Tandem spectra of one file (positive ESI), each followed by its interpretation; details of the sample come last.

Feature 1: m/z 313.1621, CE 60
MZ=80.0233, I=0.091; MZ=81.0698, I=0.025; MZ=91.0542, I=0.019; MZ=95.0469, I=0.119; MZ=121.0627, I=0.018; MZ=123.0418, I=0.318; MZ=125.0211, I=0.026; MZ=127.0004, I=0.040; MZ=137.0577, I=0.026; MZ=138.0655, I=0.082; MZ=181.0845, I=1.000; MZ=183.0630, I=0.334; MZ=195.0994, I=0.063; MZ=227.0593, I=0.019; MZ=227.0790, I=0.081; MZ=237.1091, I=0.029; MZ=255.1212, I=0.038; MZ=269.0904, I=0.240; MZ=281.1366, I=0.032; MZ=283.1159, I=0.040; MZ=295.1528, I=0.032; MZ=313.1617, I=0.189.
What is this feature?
Ion C14H26NaO6+, likely [M+Na]+ of C14H26O6; structure open. Estimated probability 0.86. The spectrum may be mixed. Elutes at 5.1 min.
Annotated peaks: m/z 313.1617 C14H26NaO6+ (precursor); m/z 283.1159 C12H20NaO6+ (loss of C2H6); m/z 195.0994 C9H16NaO3+ (loss of C5H10O3); m/z 183.0630 C7H12NaO4+ (loss of C7H14O2); m/z 181.0845 C8H14NaO3+ (loss of C6H12O3); m/z 123.0418 C5H8NaO2+ (loss of C9H18O4); m/z 95.0469 C4H8NaO+

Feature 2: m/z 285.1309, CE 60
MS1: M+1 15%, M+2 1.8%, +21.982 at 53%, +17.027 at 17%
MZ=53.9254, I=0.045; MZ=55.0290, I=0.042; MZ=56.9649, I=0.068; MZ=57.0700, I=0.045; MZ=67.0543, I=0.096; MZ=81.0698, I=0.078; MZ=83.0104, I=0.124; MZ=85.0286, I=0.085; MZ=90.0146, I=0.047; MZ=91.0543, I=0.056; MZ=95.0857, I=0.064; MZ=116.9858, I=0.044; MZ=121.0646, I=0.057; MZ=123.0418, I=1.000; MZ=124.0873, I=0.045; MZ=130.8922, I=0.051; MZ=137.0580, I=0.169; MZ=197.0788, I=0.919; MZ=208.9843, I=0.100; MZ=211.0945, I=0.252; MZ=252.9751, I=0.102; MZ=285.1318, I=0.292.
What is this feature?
Ion C12H22NaO6+, likely [M+Na]+ of C12H22O6; structure open. Estimated probability 0.72. Elutes at 5.1 min.
Annotated peaks: m/z 285.1318 C12H22NaO6+ (precursor); m/z 211.0945 C9H16NaO4+ (loss of C3H6O2); m/z 197.0788 C8H14NaO4+ (loss of C4H8O2); m/z 137.0580 C6H10NaO2+ (loss of C6H12O4); m/z 123.0418 C5H8NaO2+ (loss of C7H14O4); m/z 121.0646 C8H9O+ (loss of C4H13NaO5); m/z 95.0857 C7H11+ (loss of C5H11NaO6); m/z 91.0543 C7H7+ (loss of C5H15NaO6); m/z 85.0286 C4H5O2+; m/z 83.0104 C2H4NaO2+; m/z 81.0698 C6H9+; m/z 67.0543 C5H7+; m/z 57.0700 C4H9+

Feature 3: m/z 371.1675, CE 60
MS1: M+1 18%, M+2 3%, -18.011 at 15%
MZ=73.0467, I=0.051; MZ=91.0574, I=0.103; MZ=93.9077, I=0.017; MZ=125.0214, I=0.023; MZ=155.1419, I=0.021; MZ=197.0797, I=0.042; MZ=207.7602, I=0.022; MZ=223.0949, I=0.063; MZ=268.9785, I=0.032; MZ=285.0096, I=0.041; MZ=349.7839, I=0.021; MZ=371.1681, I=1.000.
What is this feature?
Tentative composition C16H28NaO8+. A better scan would help confirm this. Elutes at 5.1 min.

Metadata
Sample origin: Cormus domestica
MS platform: Thermo Q Exactive Orbitrap
Run details: time: T1 (harvest ripening stage 1); extract: ethanol:water 4:1; method: positive mode, data-dependent top5 MS2; material: fruit; chromatography: Reversed phase; ACQUITY UPLC BEH C18 (100 x 2.1mm,1.7um)
Study: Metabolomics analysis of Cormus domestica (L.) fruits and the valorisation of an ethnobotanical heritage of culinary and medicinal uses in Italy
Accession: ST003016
